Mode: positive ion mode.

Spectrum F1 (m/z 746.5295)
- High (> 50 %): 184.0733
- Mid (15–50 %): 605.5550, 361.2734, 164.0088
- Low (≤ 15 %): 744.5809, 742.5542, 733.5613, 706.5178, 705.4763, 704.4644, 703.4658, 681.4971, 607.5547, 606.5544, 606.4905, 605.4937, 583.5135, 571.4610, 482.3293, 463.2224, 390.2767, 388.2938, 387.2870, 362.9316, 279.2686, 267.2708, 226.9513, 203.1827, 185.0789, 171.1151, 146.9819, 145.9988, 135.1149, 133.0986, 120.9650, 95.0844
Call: Tentatively the lipid PC 32:2;O (C40H76NO9P, [M+H]+). Estimated probability 0.58. RT = 46.1 min.
Peak formulas, by exact mass: 605.5550: C39H73O4+ loss of CH4NO5P | 388.2938: C21H43NO3P+ | 387.2870: C25H39O3+ | 361.2734: C23H37O3+ | 279.2686: C19H35O+ | 171.1151: C13H15+ | 164.0088: C4H7NO4P+ | 146.9819: C4H4O4P+ | 145.9988: C4H5NO3P+ | 135.1149: C10H15+ | 95.0844: C7H11+

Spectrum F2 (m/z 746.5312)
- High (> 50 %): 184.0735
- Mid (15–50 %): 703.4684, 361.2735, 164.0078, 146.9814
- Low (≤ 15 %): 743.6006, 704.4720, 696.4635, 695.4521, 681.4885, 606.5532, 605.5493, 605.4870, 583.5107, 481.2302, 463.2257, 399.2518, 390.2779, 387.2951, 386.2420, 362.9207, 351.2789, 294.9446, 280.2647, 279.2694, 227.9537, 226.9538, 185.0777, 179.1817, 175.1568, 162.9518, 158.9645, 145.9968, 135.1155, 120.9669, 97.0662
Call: Tentatively the lipid PC 32:2;O (C40H76NO9P, [M+H]+). Estimated probability 0.58. RT = 45.9 min.
Peak formulas, by exact mass: 605.5493: C39H73O4+ loss of CH4NO5P | 605.4870: C34H70O6P+ loss of C6H7NO3 | 583.5107: C39H67O3+ loss of CH10NO6P | 361.2735: C23H37O3+ | 280.2647: C18H34NO+ | 279.2694: C19H35O+ | 227.9537: C3H3NO9P+ | 135.1155: C10H15+ | 120.9669: C2H2O4P+ | 97.0662: C6H9O+

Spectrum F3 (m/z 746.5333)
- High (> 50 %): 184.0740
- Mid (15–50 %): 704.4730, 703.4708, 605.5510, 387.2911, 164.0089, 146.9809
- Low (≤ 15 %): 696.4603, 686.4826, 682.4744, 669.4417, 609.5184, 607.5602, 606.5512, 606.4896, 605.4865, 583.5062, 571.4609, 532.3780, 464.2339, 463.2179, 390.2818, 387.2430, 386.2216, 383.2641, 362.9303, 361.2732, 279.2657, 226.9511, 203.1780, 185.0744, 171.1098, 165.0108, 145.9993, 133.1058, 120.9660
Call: Tentatively the lipid PC 32:2;O (C40H76NO9P, [M+H]+). Estimated probability 0.58. RT = 45.8 min.
Peak formulas, by exact mass: 682.4744: C38H69NO7P+ loss of C2H8O2 | 669.4417: C37H66O8P+ loss of C3H11NO | 609.5184: C34H74O6P+ loss of C6H3NO3 | 605.5510: C39H73O4+ loss of CH4NO5P | 605.4865: C34H70O6P+ loss of C6H7NO3 | 583.5062: C39H67O3+ loss of CH10NO6P | 464.2339: C21H39NO8P+ | 361.2732: C23H37O3+ | 279.2657: C19H35O+ | 203.1780: C15H23+ | 164.0089: C4H7NO4P+ | 145.9993: C4H5NO3P+

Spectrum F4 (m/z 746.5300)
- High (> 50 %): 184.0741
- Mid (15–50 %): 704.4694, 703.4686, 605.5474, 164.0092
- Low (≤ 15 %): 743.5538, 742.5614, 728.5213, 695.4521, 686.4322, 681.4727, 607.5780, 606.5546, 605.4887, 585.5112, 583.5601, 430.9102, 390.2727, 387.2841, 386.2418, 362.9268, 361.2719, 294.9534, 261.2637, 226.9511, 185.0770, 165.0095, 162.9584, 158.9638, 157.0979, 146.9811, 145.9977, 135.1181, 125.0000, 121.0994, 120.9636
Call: Tentatively the lipid PC 32:2;O (C40H76NO9P, [M+H]+). Estimated probability 0.58. RT = 46.1 min.
Peak formulas, by exact mass: 728.5213: C40H75NO8P+ loss of H2O | 605.5474: C39H73O4+ loss of CH4NO5P | 605.4887: C34H70O6P+ loss of C6H7NO3 | 390.2727: C20H41NO4P+ | 386.2418: C20H37NO4P+ | 361.2719: C23H37O3+ | 164.0092: C4H7NO4P+ | 135.1181: C10H15+ | 125.0000: C2H6O4P+ | 121.0994: C9H13+

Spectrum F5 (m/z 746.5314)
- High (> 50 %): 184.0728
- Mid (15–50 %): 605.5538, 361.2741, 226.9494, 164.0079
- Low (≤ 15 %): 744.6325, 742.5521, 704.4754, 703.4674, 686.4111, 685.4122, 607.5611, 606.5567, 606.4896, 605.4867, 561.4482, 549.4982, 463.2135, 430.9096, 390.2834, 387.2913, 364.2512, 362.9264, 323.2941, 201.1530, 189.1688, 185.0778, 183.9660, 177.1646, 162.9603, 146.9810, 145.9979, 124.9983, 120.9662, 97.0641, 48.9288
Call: Tentatively the lipid PC 32:2;O (C40H76NO9P, [M+H]+). Estimated probability 0.58. RT = 45.5 min.
Peak formulas, by exact mass: 704.4754: C37H71NO9P+ loss of C3H6 | 605.5538: C39H73O4+ loss of CH4NO5P | 605.4867: C34H70O6P+ loss of C6H7NO3 | 561.4482: C35H61O5+ loss of C5H16NO4P | 390.2834: C20H40NO6+ | 361.2741: C23H37O3+ | 323.2941: C21H39O2+ | 177.1646: C13H21+ | 145.9979: C4H5NO3P+ | 124.9983: C2H6O4P+ | 120.9662: C2H2O4P+ | 97.0641: C6H9O+

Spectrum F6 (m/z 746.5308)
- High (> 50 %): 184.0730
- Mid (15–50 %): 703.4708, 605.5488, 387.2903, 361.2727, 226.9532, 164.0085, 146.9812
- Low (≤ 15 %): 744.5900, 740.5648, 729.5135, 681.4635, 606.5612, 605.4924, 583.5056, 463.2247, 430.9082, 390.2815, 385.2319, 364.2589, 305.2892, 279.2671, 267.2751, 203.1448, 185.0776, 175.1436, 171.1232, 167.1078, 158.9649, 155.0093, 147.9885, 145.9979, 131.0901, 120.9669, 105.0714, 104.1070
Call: Tentatively the lipid PC 32:2;O (C40H76NO9P, [M+H]+). Estimated probability 0.58. RT = 45.1 min.
Peak formulas, by exact mass: 605.5488: C39H73O4+ loss of CH4NO5P | 583.5056: C39H67O3+ loss of CH10NO6P | 387.2903: C25H39O3+ | 361.2727: C23H37O3+ | 279.2671: C19H35O+ | 164.0085: C4H7NO4P+ | 155.0093: C3H8O5P+ | 147.9885: C3H2NO6+ | 145.9979: C4H5NO3P+ | 120.9669: C2H2O4P+ | 105.0714: C8H9+ | 104.1070: C5H14NO+

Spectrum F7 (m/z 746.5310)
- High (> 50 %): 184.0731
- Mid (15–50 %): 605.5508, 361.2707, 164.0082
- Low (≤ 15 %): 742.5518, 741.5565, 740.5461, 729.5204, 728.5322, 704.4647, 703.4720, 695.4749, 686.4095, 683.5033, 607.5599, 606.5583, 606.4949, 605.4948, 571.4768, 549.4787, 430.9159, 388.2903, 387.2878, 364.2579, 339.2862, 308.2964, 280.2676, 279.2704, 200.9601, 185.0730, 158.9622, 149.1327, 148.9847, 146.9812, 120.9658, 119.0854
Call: Tentatively the lipid PC 32:2;O (C40H76NO9P, [M+H]+). Estimated probability 0.58. RT = 45.5 min.
Peak formulas, by exact mass: 605.5508: C39H73O4+ loss of CH4NO5P | 387.2878: C25H39O3+ | 361.2707: C23H37O3+ | 339.2862: C21H39O3+ | 308.2964: C20H38NO+ | 279.2704: C19H35O+ | 119.0854: C9H11+

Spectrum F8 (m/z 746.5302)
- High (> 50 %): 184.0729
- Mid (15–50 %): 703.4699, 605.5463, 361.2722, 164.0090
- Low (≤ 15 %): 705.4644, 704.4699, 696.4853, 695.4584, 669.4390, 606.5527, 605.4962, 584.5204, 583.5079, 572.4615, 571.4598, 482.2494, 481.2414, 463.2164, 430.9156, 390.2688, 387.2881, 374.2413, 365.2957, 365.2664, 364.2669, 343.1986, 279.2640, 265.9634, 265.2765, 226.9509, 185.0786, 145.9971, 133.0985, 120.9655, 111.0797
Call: Tentatively the lipid PC 32:2;O (C40H76NO9P, [M+H]+). Estimated probability 0.58. RT = 45.9 min.
Peak formulas, by exact mass: 669.4390: C37H66O8P+ loss of C3H11NO | 583.5079: C39H67O3+ loss of CH10NO6P | 482.2494: C21H41NO9P+ | 387.2881: C25H39O3+ | 374.2413: C19H37NO4P+ | 365.2664: C22H37O4+ | 364.2669: C18H38NO6+ | 361.2722: C23H37O3+ | 279.2640: C19H35O+ | 164.0090: C4H7NO4P+ | 111.0797: C7H11O+

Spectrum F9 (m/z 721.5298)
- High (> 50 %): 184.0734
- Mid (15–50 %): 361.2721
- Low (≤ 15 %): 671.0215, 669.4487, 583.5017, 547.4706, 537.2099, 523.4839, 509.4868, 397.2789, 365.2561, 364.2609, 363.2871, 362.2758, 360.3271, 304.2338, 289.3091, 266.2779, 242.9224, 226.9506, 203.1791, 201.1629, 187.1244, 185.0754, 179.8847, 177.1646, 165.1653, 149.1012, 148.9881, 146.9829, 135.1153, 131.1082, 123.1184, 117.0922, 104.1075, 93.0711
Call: Tentatively the lipid SM 36:6;O2 (C41H73N2O6P, [M+H]+). Estimated probability 0.58. RT = 42.6 min.
Peak formulas, by exact mass: 203.1791: C15H23+ | 201.1629: C15H21+ | 177.1646: C13H21+ | 146.9829: C4H4O4P+ | 135.1153: C10H15+ | 117.0922: C6H13O2+ | 93.0711: C7H9+

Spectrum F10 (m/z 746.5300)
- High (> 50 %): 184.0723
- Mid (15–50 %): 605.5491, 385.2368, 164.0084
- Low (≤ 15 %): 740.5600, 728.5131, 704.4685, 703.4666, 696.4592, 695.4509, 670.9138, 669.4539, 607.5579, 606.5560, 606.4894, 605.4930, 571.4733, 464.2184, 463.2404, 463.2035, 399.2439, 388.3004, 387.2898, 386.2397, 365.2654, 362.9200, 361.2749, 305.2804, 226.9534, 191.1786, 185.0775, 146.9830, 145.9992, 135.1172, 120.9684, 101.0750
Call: Tentatively the lipid PC 32:2;O (C40H76NO9P, [M+H]+). Estimated probability 0.58. RT = 45.0 min.
Peak formulas, by exact mass: 669.4539: C37H66O8P+ loss of C3H11NO | 605.5491: C39H73O4+ loss of CH4NO5P | 571.4733: C37H63O4+ loss of C3H14NO5P | 463.2404: C22H40O8P+ | 387.2898: C25H39O3+ | 305.2804: C21H37O+ | 184.0723: C5H15NO4P+ | 164.0084: C4H7NO4P+ | 146.9830: C4H4O4P+ | 145.9992: C4H5NO3P+ | 135.1172: C10H15+ | 120.9684: C2H2O4P+

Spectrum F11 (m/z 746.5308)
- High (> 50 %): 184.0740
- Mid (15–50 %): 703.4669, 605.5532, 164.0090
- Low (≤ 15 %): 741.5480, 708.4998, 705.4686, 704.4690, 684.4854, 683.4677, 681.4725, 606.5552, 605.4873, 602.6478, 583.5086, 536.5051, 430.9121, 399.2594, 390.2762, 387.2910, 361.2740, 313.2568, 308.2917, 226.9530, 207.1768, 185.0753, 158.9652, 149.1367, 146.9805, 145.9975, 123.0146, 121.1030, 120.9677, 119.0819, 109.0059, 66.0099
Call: Tentatively the lipid PC 32:2;O (C40H76NO9P, [M+H]+). Estimated probability 0.58. RT = 45.5 min.
Peak formulas, by exact mass: 605.5532: C39H73O4+ loss of CH4NO5P | 361.2740: C23H37O3+ | 308.2917: C20H38NO+ | 164.0090: C4H7NO4P+ | 120.9677: C2H2O4P+

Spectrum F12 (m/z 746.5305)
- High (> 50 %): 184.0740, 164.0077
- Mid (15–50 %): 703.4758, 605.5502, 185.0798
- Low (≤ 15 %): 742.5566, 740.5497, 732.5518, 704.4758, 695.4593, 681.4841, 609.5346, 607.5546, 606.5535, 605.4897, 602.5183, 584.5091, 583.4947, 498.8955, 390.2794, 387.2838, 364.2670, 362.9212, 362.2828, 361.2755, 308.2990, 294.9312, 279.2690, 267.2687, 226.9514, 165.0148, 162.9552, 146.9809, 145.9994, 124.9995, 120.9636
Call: Tentatively the lipid PC 32:2;O (C40H76NO9P, [M+H]+). Estimated probability 0.58. RT = 46.0 min.
Peak formulas, by exact mass: 704.4758: C37H71NO9P+ loss of C3H6 | 609.5346: C38H74O3P+ loss of C2H3NO6 | 605.5502: C39H73O4+ loss of CH4NO5P | 584.5091: C35H71NO3P+ loss of C5H6O6 | 364.2670: C18H38NO6+ | 279.2690: C19H35O+ | 267.2687: C18H35O+ | 145.9994: C4H5NO3P+ | 124.9995: C2H6O4P+

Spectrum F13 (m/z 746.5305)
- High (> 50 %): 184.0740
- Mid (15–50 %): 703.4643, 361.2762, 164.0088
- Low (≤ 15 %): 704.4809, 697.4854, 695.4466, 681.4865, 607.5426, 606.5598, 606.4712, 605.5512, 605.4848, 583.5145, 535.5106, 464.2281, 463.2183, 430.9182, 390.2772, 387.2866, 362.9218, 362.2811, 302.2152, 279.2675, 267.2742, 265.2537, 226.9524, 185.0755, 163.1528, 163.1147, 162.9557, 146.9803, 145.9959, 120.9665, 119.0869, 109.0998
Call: Tentatively the lipid PC 32:2;O (C40H76NO9P, [M+H]+). Estimated probability 0.58. RT = 45.8 min.
Peak formulas, by exact mass: 704.4809: C37H71NO9P+ loss of C3H6 | 697.4854: C39H70O8P+ loss of CH7NO | 606.4712: C36H64NO6+ loss of C4H13O3P | 605.5512: C39H73O4+ loss of CH4NO5P | 605.4848: C34H70O6P+ loss of C6H7NO3 | 535.5106: C35H67O3+ | 387.2866: C25H39O3+ | 164.0088: C4H7NO4P+ | 120.9665: C2H2O4P+ | 109.0998: C8H13+

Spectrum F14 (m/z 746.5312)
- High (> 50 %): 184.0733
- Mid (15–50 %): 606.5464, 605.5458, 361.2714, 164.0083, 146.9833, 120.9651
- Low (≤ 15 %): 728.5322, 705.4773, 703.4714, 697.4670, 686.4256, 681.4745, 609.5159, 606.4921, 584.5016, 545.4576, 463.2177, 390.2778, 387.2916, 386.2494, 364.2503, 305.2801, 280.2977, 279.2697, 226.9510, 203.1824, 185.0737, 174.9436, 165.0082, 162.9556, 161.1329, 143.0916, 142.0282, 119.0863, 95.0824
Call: Tentatively the lipid PC 32:2;O (C40H76NO9P, [M+H]+). Estimated probability 0.58. RT = 45.9 min.
Peak formulas, by exact mass: 609.5159: C34H74O6P+ loss of C6H3NO3 | 606.5464: C38H72NO4+ loss of C2H5O5P | 584.5016: C38H66NO3+ loss of C2H11O6P | 545.4576: C35H61O4+ | 361.2714: C23H37O3+ | 305.2801: C21H37O+ | 280.2977: C19H38N+ | 279.2697: C19H35O+ | 174.9436: C4O6P+ | 164.0083: C4H7NO4P+ | 161.1329: C12H17+ | 146.9833: C4H4O4P+

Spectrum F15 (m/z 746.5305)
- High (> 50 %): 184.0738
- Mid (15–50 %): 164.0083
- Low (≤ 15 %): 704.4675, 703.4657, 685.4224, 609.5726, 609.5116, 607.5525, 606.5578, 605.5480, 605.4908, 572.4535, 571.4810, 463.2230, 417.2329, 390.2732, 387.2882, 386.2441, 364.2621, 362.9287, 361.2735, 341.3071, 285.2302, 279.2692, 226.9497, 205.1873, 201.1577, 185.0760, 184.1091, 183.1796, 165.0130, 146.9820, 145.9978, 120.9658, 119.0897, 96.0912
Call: Tentatively the lipid PC 32:2;O (C40H76NO9P, [M+H]+). Estimated probability 0.58. RT = 45.8 min.
Peak formulas, by exact mass: 609.5726: C39H77O4+ loss of CNO5P | 609.5116: C37H69O6+ loss of C3H8NO3P | 605.5480: C39H73O4+ loss of CH4NO5P | 571.4810: C34H68O4P+ loss of C6H9NO5 | 387.2882: C25H39O3+ | 361.2735: C23H37O3+ | 279.2692: C19H35O+ | 164.0083: C4H7NO4P+ | 146.9820: C4H4O4P+ | 145.9978: C4H5NO3P+

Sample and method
Sample origin: Homo sapiens
MS platform: maXis
Material: sputum
Clinical group: cystic fibrosis
Method: maXis instrument, HPLC
Data set: CF sputum HPLC CF v non-CF maxis
Tags: Cystic Fibrosis
Repository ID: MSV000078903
